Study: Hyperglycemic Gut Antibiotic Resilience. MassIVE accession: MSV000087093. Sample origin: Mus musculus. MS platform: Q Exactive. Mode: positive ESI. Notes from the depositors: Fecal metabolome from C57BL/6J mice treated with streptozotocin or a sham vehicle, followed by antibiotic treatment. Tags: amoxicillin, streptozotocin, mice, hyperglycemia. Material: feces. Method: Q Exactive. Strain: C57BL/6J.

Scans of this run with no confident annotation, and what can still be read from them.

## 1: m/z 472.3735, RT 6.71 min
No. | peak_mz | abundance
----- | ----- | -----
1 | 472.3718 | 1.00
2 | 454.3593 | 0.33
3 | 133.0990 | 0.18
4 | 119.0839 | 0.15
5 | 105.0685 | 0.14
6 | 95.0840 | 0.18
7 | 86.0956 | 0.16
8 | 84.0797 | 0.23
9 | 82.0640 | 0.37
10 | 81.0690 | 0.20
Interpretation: Low-mass fragments fit 86.0956 C5H12N+.

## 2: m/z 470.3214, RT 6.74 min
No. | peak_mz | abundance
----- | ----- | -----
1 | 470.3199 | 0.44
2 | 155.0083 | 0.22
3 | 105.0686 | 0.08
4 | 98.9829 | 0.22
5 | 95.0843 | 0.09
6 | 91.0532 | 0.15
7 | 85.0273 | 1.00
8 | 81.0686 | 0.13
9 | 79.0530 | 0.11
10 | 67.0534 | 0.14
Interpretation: Low-mass fragments fit 67.0534 C5H7+.

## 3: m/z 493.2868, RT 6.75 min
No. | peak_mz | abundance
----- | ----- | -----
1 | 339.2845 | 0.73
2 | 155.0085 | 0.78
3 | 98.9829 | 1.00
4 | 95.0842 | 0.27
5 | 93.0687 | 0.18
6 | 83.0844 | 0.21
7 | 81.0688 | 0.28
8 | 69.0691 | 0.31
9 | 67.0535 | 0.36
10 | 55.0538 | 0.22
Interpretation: Low-mass fragments fit 69.0691 C5H9+, 67.0535 C5H7+, 55.0538 C4H7+.

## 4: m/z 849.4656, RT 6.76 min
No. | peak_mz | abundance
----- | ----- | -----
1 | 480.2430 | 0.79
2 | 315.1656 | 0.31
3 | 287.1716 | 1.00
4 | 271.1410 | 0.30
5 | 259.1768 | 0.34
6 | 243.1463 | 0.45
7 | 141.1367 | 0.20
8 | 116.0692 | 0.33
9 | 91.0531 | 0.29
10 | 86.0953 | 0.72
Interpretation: No annotation.

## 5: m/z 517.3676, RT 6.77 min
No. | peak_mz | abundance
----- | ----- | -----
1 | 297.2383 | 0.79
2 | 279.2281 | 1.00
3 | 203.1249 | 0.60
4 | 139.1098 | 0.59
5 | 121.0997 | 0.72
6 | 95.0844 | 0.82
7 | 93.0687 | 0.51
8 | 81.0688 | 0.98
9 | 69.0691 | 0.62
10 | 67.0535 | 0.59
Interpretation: Low-mass fragments fit 69.0691 C5H9+, 67.0535 C5H7+.

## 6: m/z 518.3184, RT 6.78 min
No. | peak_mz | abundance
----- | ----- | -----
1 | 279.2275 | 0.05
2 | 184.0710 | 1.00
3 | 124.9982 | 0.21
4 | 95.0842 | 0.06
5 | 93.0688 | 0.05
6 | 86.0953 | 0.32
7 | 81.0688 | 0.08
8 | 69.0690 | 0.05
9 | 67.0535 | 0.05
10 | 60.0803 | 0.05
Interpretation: Low-mass fragments fit 69.0690 C5H9+, 60.0803 C3H10N+.

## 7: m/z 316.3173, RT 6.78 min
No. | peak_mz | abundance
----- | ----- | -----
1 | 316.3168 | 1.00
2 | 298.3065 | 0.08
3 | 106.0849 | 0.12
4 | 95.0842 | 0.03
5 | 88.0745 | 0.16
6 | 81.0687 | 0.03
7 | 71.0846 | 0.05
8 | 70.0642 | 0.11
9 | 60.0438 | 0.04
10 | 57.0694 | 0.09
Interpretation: Precursor loses H2O to 298.3065. Low-mass fragments fit 60.0438 C2H6NO+, 57.0694 C4H9+.

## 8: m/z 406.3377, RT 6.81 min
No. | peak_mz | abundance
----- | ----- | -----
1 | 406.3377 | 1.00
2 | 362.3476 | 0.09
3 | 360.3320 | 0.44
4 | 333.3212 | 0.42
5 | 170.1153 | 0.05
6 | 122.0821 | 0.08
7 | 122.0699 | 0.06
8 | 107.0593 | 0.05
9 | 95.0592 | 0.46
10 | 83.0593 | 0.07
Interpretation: Precursor loses CO2 to 362.3476, CH2O2 to 360.3320.

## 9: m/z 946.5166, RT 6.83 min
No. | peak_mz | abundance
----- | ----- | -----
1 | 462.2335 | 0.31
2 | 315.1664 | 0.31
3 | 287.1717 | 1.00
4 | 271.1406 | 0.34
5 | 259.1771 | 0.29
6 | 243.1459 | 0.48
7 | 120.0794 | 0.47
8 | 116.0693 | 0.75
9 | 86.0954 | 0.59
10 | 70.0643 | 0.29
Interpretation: Low-mass fragments fit 70.0643 C4H8N+.

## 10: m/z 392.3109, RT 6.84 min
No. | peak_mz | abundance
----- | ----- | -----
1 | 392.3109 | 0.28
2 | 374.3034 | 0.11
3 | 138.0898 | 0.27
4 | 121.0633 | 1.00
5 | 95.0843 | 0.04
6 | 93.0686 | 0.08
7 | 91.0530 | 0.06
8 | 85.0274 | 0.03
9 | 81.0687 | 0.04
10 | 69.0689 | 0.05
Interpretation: Formula candidates: C19H42N3O5+, score 0.16.

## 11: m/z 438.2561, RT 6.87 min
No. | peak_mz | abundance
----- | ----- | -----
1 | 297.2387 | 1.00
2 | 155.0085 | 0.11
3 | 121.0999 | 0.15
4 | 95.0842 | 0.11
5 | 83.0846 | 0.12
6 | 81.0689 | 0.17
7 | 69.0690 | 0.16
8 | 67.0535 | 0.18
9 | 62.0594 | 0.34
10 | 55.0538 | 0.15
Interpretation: Low-mass fragments fit 67.0535 C5H7+, 62.0594 C2H8NO+, 55.0538 C4H7+.

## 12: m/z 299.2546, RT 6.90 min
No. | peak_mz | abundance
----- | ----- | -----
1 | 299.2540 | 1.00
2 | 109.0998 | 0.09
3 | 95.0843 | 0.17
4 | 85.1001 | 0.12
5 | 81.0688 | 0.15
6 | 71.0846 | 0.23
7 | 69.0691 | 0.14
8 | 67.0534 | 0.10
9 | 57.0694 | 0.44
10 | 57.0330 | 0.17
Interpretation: Low-mass fragments fit 69.0691 C5H9+, 67.0534 C5H7+, 57.0694 C4H9+, 57.0330 C3H5O+.

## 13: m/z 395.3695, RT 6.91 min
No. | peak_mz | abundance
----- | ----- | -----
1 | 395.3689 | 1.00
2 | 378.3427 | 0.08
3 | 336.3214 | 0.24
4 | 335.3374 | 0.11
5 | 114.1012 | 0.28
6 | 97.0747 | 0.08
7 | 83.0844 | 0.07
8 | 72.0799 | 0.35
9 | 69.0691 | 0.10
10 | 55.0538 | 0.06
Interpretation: Precursor loses NH3 to 378.3427. Low-mass fragments fit 69.0691 C5H9+, 55.0538 C4H7+.

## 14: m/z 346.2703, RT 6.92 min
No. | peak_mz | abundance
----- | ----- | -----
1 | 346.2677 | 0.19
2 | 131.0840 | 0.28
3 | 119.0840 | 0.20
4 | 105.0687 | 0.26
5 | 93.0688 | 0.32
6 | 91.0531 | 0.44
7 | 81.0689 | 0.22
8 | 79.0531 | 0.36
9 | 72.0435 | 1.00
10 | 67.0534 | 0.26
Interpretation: Low-mass fragments fit 67.0534 C5H7+.

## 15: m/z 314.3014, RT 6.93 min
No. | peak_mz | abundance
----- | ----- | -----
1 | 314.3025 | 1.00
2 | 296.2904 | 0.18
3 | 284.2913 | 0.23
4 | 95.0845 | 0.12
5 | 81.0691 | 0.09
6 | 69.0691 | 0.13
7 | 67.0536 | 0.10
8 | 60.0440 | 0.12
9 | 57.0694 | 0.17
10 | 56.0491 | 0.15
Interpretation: Precursor loses H2O to 296.2904, CH2O to 284.2913. Low-mass fragments fit 81.0691 C6H9+, 69.0691 C5H9+, 67.0536 C5H7+, 60.0440 C2H6NO+, 57.0694 C4H9+, 56.0491 C3H6N+.

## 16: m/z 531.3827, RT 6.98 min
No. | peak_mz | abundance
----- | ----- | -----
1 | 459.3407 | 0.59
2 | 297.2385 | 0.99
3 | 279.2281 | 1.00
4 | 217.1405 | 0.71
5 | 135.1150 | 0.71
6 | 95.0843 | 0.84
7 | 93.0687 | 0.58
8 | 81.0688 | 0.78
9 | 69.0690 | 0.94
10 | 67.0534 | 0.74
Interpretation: Low-mass fragments fit 69.0690 C5H9+, 67.0534 C5H7+.

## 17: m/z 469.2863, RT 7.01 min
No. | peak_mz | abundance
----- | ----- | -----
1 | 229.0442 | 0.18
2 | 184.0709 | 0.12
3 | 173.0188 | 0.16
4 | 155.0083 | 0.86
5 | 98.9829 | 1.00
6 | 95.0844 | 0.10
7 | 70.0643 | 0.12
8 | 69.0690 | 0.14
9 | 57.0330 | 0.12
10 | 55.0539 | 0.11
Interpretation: Low-mass fragments fit 70.0643 C4H8N+, 69.0690 C5H9+, 57.0330 C3H5O+, 55.0539 C4H7+.

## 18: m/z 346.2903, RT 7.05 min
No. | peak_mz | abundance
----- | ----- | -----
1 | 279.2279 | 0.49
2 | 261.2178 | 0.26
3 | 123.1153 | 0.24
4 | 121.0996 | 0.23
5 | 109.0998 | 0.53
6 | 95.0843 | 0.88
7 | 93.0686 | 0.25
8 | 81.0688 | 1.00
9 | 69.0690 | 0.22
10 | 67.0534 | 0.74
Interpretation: Low-mass fragments fit 69.0690 C5H9+, 67.0534 C5H7+.

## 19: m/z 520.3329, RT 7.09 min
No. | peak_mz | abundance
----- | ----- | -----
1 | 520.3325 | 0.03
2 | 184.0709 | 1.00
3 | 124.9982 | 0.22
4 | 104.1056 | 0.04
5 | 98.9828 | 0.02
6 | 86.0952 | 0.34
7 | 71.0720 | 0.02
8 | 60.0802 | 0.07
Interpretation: Tentative composition C26H49NO7P+. What was isolated is the M+2 isotope of that ion.

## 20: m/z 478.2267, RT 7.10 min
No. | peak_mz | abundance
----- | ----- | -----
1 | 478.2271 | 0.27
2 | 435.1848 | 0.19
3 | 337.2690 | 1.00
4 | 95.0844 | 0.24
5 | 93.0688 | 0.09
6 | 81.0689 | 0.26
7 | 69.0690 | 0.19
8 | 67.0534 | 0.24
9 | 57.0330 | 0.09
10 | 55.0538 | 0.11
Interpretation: Low-mass fragments fit 67.0534 C5H7+, 57.0330 C3H5O+, 55.0538 C4H7+.

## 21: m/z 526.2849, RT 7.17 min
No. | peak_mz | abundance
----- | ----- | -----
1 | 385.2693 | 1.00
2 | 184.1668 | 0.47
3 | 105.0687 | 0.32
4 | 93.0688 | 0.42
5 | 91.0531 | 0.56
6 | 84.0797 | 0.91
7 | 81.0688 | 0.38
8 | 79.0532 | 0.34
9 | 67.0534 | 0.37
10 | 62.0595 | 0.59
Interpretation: Low-mass fragments fit 67.0534 C5H7+, 62.0595 C2H8NO+.

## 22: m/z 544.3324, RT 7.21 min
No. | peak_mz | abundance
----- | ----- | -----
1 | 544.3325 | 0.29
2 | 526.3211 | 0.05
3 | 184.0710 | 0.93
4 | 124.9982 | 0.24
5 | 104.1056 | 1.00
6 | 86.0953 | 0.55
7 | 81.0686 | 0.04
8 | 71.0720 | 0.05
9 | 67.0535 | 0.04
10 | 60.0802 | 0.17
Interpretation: The ion is C26H50NNaO7P+. What was isolated is the M+2 isotope of that ion.

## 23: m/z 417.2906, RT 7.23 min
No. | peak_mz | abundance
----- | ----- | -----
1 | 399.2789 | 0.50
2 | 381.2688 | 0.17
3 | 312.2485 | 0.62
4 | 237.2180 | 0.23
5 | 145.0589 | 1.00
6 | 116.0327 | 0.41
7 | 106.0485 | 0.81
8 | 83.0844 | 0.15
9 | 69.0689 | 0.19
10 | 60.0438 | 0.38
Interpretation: Precursor loses H2O to 399.2789, 2 H2O to 381.2688. Low-mass fragments fit 60.0438 C2H6NO+.

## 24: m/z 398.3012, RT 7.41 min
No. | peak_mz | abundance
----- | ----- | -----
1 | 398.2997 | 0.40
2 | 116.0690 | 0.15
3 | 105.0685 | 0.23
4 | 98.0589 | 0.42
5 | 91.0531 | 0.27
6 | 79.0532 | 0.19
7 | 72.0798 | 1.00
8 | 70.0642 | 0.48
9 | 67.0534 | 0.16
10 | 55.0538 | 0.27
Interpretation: Low-mass fragments fit 67.0534 C5H7+, 55.0538 C4H7+.

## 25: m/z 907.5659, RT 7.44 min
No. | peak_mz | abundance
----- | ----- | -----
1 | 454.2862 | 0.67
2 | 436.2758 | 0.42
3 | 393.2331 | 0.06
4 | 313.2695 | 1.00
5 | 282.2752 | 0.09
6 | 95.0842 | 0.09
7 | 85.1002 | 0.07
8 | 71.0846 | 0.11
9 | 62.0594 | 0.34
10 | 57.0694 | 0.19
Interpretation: The ion at 454.2862 would be the monomer if this is a proton-bound dimer. Low-mass fragments fit 62.0594 C2H8NO+, 57.0694 C4H9+.

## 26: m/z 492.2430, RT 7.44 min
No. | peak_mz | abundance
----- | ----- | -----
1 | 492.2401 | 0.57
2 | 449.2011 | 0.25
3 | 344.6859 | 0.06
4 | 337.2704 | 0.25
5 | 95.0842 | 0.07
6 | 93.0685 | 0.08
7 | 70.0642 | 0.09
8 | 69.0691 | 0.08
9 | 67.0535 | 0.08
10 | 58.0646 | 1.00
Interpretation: Low-mass fragments fit 69.0691 C5H9+, 67.0535 C5H7+, 58.0646 C3H8N+.

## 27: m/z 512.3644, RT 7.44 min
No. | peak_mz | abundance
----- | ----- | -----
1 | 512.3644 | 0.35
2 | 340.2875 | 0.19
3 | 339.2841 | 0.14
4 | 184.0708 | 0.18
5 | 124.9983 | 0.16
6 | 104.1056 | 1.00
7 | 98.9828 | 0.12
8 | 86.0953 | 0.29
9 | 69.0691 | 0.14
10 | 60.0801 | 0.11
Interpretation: Low-mass fragments fit 69.0691 C5H9+, 60.0801 C3H10N+.

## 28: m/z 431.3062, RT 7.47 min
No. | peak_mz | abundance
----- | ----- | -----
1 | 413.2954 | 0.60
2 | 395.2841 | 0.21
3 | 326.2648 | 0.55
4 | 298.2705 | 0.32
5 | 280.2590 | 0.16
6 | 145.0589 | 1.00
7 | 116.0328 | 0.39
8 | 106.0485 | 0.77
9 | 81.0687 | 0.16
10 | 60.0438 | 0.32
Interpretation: Precursor loses H2O to 413.2954, 2 H2O to 395.2841. Low-mass fragments fit 60.0438 C2H6NO+.

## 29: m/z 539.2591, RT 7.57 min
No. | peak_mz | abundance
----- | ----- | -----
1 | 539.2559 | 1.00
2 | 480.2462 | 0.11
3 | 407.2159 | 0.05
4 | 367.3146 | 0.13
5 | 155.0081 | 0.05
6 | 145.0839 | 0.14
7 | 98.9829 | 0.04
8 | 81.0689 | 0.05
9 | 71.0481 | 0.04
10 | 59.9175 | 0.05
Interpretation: Precursor loses C5H8O4 to 407.2159.

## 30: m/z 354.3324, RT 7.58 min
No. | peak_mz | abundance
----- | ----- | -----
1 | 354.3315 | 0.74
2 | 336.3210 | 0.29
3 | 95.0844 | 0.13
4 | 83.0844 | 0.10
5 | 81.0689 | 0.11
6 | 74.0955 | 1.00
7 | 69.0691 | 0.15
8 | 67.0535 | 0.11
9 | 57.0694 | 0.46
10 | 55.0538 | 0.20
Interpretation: Precursor loses H2O to 336.3210. Low-mass fragments fit 69.0691 C5H9+, 67.0535 C5H7+, 57.0694 C4H9+, 55.0538 C4H7+.
